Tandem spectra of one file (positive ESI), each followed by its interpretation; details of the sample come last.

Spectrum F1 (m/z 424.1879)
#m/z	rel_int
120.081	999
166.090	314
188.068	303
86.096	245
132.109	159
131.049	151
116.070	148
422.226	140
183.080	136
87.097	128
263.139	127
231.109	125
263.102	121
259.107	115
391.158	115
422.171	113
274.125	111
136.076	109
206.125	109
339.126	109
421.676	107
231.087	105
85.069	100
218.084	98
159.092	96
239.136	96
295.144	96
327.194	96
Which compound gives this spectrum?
C23H26N3O5+; most likely C23H25N3O5 as [M+H]+. No structure assigned. RT = 177 s.
Fragment ions: 295.144 C18H19N2O2+ loss of C5H7NO3; 263.139 C14H19N2O3+ loss of C9H7NO2; 263.102 C13H15N2O4+ loss of C10H11NO; 259.107 C14H15N2O3+ loss of C9H11NO2; 231.087 C8H13N3O5+•; 188.068 C6H10N3O4+; 183.080 C13H11O+; 159.092 C10H11N2+; 136.076 C8H10NO+; 131.049 C9H7O+; 120.081 C8H10N+; 86.096 C5H12N+

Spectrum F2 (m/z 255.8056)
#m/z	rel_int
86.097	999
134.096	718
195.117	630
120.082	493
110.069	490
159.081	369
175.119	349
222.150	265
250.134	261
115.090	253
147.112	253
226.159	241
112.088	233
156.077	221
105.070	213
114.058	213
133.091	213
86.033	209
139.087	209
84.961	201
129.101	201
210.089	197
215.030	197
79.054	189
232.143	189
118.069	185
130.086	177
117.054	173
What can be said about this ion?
No annotation. RT = 99 s

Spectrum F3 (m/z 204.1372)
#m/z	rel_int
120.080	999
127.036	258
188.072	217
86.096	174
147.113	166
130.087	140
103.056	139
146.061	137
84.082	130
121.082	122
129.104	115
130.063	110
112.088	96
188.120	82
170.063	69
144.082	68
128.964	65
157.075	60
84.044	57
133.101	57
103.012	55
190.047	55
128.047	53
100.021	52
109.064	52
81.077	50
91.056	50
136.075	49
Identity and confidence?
Small ions: 133.101 C10H13+, 130.087 C6H12NO2+, 129.104 C6H13N2O+, 120.080 C8H10N+, 86.096 C5H12N+, 84.044 C4H6NO+. Possible markers: 120.080 (phenylalanine immonium), 86.096 (leucine or isoleucine immonium). RT = 127 s

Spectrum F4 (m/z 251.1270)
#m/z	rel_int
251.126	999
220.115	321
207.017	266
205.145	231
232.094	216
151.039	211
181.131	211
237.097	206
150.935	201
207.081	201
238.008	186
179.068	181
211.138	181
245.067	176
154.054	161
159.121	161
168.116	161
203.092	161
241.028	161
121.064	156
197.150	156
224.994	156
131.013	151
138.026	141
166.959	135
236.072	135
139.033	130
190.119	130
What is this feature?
Tentative composition C12H20NaO4+. This scan alone may not settle the call. Much of the strong signal is not assigned to this ion. RT = 197 s

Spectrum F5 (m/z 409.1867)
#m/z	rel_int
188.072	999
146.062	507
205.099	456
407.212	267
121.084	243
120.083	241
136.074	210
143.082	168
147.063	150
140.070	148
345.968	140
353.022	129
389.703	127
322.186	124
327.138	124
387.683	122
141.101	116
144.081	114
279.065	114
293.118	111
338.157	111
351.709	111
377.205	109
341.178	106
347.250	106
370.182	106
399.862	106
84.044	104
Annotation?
Tentative composition C22H25N4O4+. This ion alone may not settle the call. RT = 93 s

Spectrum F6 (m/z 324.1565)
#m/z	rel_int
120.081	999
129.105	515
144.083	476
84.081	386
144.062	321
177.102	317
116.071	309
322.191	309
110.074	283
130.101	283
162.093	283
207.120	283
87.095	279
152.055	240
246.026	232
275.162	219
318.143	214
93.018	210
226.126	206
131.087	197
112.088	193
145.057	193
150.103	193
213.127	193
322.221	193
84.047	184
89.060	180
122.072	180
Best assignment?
Small ions: 120.081 C8H10N+, 116.071 C5H10NO2+, 89.060 C4H9O2+, 84.081 C5H10N+. Possible markers: 120.081 (phenylalanine immonium), 89.060 (polyethylene glycol unit), 84.081 (lysine or pipecolate immonium). RT = 108 s

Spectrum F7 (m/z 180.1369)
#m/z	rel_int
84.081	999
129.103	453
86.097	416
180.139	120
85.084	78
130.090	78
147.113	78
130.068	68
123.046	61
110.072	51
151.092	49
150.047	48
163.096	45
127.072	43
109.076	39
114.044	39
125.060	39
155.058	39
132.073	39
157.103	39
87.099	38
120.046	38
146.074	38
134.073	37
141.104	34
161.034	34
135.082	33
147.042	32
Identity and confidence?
Small ions: 86.097 C5H12N+, 84.081 C5H10N+. Possible markers: 86.097 (leucine or isoleucine immonium), 84.081 (lysine or pipecolate immonium). RT = 135 s

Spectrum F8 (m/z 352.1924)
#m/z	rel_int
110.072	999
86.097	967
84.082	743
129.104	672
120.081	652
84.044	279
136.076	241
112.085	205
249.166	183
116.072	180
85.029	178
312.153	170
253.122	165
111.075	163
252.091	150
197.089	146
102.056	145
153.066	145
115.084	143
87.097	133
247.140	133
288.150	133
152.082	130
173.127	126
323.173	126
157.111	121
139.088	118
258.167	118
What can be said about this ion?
Small ions: 120.081 C8H10N+, 116.072 C5H10NO2+, 102.056 C4H8NO2+, 86.097 C5H12N+, 85.029 C4H5O2+, 84.082 C5H10N+, 84.044 C4H6NO+. Possible markers: 120.081 (phenylalanine immonium), 86.097 (leucine or isoleucine immonium), 84.082 (lysine or pipecolate immonium). RT = 127 s

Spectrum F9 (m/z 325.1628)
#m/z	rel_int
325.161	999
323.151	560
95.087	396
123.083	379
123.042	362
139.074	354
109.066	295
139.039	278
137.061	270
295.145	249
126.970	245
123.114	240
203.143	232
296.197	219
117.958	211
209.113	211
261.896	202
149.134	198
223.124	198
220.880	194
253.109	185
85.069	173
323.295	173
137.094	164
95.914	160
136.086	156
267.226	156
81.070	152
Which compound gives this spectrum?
Small ions: 136.086 C7H10N3+, 109.066 C7H9O+, 81.070 C6H9+. RT = 550 s

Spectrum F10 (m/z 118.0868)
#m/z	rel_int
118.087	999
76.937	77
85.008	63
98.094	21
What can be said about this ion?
Composition C5H12NO2+; not identified further. RT = 395 s

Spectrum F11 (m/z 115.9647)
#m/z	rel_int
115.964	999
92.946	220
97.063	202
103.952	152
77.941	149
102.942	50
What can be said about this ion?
Likely inorganic or metal-containing ion. RT = 492 s

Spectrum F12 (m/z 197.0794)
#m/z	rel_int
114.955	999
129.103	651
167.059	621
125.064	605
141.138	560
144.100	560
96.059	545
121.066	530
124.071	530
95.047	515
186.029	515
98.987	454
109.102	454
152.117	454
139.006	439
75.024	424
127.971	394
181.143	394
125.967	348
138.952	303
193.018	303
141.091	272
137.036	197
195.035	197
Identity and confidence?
Unassigned. RT = 315 s

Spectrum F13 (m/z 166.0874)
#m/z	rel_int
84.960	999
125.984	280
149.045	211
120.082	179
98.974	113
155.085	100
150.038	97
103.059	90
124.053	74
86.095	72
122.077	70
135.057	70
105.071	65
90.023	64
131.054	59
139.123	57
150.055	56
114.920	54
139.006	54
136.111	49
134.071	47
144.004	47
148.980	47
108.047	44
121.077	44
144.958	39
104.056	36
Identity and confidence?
Losses from the precursor: CH2O2 to 120.082. Small ions: 105.071 C8H9+. RT = 111 s

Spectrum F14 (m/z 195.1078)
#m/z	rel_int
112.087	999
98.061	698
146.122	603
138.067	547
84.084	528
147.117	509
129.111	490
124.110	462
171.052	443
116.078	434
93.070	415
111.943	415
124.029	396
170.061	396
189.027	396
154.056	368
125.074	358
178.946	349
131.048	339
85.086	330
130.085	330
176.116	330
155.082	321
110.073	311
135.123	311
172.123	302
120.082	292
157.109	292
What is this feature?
Small ions: 147.117 C11H15+. RT = 105 s

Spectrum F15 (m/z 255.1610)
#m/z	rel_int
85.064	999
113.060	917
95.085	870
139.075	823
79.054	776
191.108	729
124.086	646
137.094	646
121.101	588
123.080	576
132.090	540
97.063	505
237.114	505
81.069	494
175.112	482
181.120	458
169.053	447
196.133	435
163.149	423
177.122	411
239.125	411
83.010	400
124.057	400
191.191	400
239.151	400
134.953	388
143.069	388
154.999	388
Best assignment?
Tentative composition C14H23O4+. This scan alone may not settle the call. Much of the strong signal is not assigned to this ion. RT = 579 s

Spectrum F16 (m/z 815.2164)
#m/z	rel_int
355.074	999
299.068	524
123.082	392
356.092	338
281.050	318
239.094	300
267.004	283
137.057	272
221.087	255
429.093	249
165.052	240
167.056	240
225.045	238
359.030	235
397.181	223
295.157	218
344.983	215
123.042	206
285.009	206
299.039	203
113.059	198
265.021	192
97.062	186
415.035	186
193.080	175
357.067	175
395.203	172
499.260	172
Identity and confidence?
Likely siloxane background ion. This scan alone may not settle the call. RT = 559 s

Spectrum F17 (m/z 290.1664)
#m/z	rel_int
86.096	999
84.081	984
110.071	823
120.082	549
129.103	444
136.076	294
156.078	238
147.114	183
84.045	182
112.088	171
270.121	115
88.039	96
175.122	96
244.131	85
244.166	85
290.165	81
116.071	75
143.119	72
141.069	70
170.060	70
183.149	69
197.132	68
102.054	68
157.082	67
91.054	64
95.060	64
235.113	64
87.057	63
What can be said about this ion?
Ranked ion formulas (unconfirmed): C16H21FN3O+ 0.88. If right, neutral C16H20FN3O, [M+H]+. Under C16H21FN3O+: fragment formulas: 197.132 C15H17+, 183.149 C10H19N2O+, 170.060 C11H8NO+, 143.119 C7H15N2O+, 136.076 C8H10NO+, 129.103 C6H13N2O+, 112.088 C5H10N3+, 110.071 C5H8N3+, 95.060 C5H7N2+, 91.054 C7H7+, 86.096 C5H12N+, 84.081 C5H10N+, 84.045 C4H6NO+. RT = 135 s

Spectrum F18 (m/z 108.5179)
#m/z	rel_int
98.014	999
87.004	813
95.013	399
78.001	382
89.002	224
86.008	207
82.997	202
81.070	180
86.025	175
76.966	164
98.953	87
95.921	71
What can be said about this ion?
Unassigned. RT = 404 s

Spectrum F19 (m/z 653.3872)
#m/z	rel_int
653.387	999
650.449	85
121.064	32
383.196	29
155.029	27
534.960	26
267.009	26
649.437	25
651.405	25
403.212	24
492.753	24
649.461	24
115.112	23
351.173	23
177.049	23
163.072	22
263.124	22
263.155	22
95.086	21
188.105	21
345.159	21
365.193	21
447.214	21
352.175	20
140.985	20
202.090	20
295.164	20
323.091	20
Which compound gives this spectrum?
Small ions: 115.112 C7H15O+, 95.086 C7H11+. RT = 338 s

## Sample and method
Source: Eggerthella lenta
MS platform: maXis
Preparation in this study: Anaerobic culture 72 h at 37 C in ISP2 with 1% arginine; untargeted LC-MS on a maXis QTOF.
Strain: 14A
Setting: anaerobic, 37 C
Medium: ISP2 with 1% arginine
Time: 72 h
Method: maXis
Data set: UCSF E lenta cultures of 30 isolates
Repository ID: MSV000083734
